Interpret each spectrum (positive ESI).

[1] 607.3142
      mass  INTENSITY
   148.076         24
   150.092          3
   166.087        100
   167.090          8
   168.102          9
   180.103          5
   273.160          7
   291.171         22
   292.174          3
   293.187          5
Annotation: Fragments: 291.171 C16H23N2O3+, 166.087 C9H12NO2+, 148.076 C9H10NO+. Tentative composition C33H43N4O7+. Likely class: Tetrapyrroles and derivatives. Elutes at 3.8 min.

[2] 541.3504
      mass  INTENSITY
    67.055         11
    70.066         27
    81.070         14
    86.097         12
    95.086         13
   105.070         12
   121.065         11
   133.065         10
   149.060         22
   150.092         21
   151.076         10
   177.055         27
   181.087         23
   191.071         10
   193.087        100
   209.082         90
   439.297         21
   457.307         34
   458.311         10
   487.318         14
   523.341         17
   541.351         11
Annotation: Mass differences fit H2O to 523.341. Low-mass fragments fit 150.092 C9H12NO+, 81.070 C6H9+, 70.066 C4H8N+. Possible markers: 70.066 (proline immonium). No formula scored well. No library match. Elutes at 3.8 min.

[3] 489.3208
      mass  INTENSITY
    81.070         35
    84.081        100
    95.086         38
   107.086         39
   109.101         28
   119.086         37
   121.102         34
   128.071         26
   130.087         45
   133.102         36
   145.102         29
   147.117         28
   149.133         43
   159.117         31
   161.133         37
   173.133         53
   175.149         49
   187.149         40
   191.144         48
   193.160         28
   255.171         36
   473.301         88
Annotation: Low-mass fragments fit 173.133 C13H17+, 130.087 C6H12NO2+, 84.081 C5H10N+. Possible markers: 84.081 (lysine or pipecolate immonium). No formula scored well. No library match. Elutes at 3.9 min.

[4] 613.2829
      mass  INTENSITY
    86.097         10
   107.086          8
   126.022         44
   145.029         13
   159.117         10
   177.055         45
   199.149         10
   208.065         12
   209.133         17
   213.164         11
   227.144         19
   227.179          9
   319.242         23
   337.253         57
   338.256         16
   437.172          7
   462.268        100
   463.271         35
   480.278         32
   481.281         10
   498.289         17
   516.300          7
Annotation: Assigned ions: 177.055 C10H9O3+, 126.022 C2H8NO3S+. Likely formula C26H45NO10S2 ([M+NH4]+, ion C26H49N2O10S2+). Likely class: Steroids and steroid derivatives. Elutes at 3.9 min.
Ranked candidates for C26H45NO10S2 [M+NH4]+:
- 3-Sulfocholyltaurine, CC(CCC(=O)NCCS(=O)(=O)O)C1CCC2C3C(O)CC4CC(OS(=O)(=O)O)CCC4(C)C3CC(O)C12C (0.11)
- none of these (0.89)

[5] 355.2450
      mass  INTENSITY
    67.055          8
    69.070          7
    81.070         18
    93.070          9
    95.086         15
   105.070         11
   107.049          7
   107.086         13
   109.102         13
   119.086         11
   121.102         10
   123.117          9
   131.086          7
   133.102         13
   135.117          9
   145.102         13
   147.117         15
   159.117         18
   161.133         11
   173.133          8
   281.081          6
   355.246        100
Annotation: Low-mass fragments fit 159.117 C12H15+, 95.086 C7H11+, 81.070 C6H9+. No formula scored well. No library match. Elutes at 4.0 min.

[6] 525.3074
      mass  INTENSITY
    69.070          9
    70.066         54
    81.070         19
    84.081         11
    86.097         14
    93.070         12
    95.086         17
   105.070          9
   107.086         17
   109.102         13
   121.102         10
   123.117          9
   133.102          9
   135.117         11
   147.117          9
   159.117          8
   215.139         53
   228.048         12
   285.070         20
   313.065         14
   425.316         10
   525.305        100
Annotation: Low-mass fragments fit 95.086 C7H11+, 81.070 C6H9+, 70.066 C4H8N+. Possible markers: 70.066 (proline immonium). Tentative formulas, best first: C29H41N4O5+ (91% of fragment height). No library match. Elutes at 4.0 min.

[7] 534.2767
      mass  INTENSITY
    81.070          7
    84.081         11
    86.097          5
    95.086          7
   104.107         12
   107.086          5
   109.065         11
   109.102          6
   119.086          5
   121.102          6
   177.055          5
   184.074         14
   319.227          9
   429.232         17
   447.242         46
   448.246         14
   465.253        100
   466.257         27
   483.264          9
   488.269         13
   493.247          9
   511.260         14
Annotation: Low-mass fragments fit 109.065 C7H9O+, 104.107 C5H14NO+, 84.081 C5H10N+. No formula scored well. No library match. Elutes at 4.0 min.

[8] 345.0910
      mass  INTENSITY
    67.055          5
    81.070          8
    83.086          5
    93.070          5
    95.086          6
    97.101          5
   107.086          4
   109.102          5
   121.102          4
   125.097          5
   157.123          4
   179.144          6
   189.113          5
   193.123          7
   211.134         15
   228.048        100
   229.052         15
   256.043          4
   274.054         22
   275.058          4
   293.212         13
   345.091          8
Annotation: Tentative formulas, best first: C17H17N2O4S+ (77% of fragment height). Top candidate: [M+H]+ of C17H16N2O4S. If C17H17N2O4S+: peaks explained: 274.054 C14H12NO3S+, 228.048 C13H10NOS+, 95.086 C7H11+, 81.070 C6H9+. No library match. Elutes at 4.0 min.

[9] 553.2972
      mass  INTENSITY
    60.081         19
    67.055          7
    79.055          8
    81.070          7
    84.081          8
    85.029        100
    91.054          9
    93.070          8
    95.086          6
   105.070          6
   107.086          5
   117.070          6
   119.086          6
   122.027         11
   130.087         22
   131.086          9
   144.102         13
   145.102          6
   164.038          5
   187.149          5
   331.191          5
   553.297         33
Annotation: Low-mass fragments fit 130.087 C6H12NO2+, 85.029 C4H5O2+, 60.081 C3H10N+. Possible markers: 85.029 (the acylcarnitine marker). No formula scored well. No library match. Elutes at 4.1 min.

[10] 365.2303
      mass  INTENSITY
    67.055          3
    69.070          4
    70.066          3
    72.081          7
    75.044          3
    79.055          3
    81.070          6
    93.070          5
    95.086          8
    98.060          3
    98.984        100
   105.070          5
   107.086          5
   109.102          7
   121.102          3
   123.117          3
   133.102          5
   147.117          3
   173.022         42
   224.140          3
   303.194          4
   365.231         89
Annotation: Tentative composition C19H34NaO5+. Elutes at 4.1 min.

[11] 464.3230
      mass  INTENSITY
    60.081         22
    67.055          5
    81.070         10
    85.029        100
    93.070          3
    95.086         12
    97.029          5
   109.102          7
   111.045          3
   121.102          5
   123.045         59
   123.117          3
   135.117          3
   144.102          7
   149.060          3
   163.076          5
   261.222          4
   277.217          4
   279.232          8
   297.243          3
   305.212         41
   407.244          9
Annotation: Composition C23H46NO8+; not identified further. This scan alone may not settle the call. Elutes at 4.1 min.

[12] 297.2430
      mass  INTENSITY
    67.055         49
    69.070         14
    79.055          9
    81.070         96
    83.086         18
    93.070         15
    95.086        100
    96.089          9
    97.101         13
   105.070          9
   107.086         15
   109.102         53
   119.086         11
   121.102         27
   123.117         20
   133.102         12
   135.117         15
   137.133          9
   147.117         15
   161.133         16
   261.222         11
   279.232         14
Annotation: Mass differences fit H2O to 279.232, 2 H2O to 261.222. Main product ions: 95.086 C7H11+, 81.070 C6H9+. Tentatively the lipid FA 18:1;O2 (C18H34O4, [M+H-H2O]+). Elutes at 4.1 min.

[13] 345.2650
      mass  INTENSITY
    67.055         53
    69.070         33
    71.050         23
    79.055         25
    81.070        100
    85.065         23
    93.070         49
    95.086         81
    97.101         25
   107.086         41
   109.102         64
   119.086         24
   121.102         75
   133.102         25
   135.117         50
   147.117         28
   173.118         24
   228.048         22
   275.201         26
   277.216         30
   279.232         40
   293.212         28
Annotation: Low-mass fragments fit 121.102 C9H13+, 95.086 C7H11+, 81.070 C6H9+. No formula scored well. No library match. Elutes at 4.2 min.

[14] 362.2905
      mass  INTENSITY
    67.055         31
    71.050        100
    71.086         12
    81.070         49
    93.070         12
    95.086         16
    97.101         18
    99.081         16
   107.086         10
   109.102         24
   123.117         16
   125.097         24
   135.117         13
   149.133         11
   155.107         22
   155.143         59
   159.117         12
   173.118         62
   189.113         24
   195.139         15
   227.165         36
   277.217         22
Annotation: Fragment formulas: 173.118 C9H17O3+, 71.050 C4H7O+. Tentatively the lipid FA 19:1;O3 (C19H36O5, [M+NH4]+). Elutes at 4.2 min.

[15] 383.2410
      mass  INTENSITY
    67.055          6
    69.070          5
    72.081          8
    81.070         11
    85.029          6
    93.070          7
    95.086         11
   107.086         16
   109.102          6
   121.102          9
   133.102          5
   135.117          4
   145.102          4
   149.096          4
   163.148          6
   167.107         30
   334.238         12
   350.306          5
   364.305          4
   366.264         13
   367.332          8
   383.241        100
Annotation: Low-mass fragments fit 107.086 C8H11+, 95.086 C7H11+, 81.070 C6H9+. No formula scored well. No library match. Elutes at 4.3 min.

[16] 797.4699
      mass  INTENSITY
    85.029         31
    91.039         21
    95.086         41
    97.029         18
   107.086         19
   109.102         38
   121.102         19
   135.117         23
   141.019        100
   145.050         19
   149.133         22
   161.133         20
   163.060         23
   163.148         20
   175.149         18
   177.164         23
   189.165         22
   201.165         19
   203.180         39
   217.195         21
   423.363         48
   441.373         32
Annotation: [M+H]+ of C42H68O14; a weak lead is Soyasaponin III, CC1(C)CC(O)C2(C)CCC3(C)C(=CCC4C5(C)CCC(OC6OC(C(=O)O)C(O)C(O)C6OC6OC(CO)C(O)C(O)C6O)C(C)(CO)C5CCC43C)C2C1 or something close to it. Elutes at 4.3 min.
Ranked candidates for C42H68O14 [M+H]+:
- Soyasaponin III, CC1(C)CC(O)C2(C)CCC3(C)C(=CCC4C5(C)CCC(OC6OC(C(=O)O)C(O)C(O)C6OC6OC(CO)C(O)C(O)C6O)C(C)(CO)C5CCC43C)C2C1 (0.29)
- none of these (0.71)

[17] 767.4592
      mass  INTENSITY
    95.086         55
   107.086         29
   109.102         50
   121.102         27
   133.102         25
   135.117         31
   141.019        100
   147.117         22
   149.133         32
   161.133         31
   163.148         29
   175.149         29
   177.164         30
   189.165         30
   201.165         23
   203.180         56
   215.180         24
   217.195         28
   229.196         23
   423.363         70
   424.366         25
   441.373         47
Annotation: Peaks explained: 423.363 C30H47O+, 203.180 C15H23+, 141.019 C6H5O4+, 95.086 C7H11+. [M+H]+ of C41H66O13; probably Soyasaponin IV, CC1(C)CC(O)C2(C)CCC3(C)C(=CCC4C5(C)CCC(OC6OC(C(=O)O)C(O)C(O)C6OC6OCC(O)C(O)C6O)C(C)(CO)C5CCC43C)C2C1 or a near isomer. Likely class: Prenol lipids. Elutes at 4.4 min.
Ranked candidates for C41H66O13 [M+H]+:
- Soyasaponin IV, CC1(C)CC(O)C2(C)CCC3(C)C(=CCC4C5(C)CCC(OC6OC(C(=O)O)C(O)C(O)C6OC6OCC(O)C(O)C6O)C(C)(CO)C5CCC43C)C2C1 (0.18)
- none of these (0.82)

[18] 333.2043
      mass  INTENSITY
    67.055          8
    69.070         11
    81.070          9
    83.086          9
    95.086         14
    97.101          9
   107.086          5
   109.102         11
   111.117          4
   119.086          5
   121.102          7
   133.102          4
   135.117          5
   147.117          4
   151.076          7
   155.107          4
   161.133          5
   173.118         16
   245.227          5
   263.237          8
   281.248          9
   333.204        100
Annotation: Tentative composition C18H30NaO4+. This scan alone may not settle the call. Elutes at 4.4 min.

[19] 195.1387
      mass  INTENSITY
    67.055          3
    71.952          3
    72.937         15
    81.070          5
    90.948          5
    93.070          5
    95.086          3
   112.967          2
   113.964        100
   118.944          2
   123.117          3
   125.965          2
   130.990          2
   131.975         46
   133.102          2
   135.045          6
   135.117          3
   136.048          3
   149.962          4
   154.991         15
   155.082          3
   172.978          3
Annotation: Peaks explained: 93.070 C7H9+, 81.070 C6H9+. Likely formula C12H18O2 ([M+H]+, ion C12H19O2+). Much of the strong signal is not assigned to this ion. Elutes at 4.4 min.

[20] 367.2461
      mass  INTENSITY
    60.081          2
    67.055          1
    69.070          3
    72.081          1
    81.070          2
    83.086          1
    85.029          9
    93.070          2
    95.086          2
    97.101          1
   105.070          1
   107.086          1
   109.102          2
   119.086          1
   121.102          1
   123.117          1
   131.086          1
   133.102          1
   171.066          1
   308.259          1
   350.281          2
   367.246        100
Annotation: Fragments: 109.102 C8H13+, 95.086 C7H11+, 93.070 C7H9+, 85.029 C4H5O2+, 81.070 C6H9+, 69.070 C5H9+. Tentative composition C19H36NaO5+. Elutes at 4.5 min.
Ranked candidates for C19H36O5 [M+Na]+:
- bempedoic acid, CC(C)(CCCCCC(O)CCCCCC(C)(C)C(=O)O)C(=O)O (0.27)
- none of these (0.73)

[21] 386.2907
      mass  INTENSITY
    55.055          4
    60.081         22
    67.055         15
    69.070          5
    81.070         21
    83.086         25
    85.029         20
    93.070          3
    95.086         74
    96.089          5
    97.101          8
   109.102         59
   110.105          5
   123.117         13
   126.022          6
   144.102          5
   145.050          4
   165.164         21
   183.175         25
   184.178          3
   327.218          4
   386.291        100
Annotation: Fragments: 109.102 C8H13+, 95.086 C7H11+. Likely formula C21H39NO5 ([M+H]+, ion C21H40NO5+). Elutes at 4.5 min.

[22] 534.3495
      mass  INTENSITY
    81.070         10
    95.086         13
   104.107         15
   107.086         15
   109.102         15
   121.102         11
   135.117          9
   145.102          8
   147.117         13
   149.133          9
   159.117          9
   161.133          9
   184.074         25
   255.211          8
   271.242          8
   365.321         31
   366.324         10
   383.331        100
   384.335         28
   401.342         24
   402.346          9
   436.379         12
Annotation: Low-mass fragments fit 109.102 C8H13+, 107.086 C8H11+, 104.107 C5H14NO+. No formula scored well. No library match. Elutes at 4.5 min.

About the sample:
Species: Mus musculus
MS platform: Q-Exactive
Material: feces
Genotype: Apoe knockout
Title: ApoEKO IHC mousegut
